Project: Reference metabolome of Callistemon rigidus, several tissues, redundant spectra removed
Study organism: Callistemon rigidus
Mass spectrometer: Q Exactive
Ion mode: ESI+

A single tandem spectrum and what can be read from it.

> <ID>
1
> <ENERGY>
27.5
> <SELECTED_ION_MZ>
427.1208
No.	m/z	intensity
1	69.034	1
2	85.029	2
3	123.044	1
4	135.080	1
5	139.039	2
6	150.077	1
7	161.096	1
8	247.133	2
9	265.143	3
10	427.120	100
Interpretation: By mass alone: 139.039 C7H7O3+, 135.080 C9H11O+, 123.044 C7H7O2+, 69.034 C4H5O+.
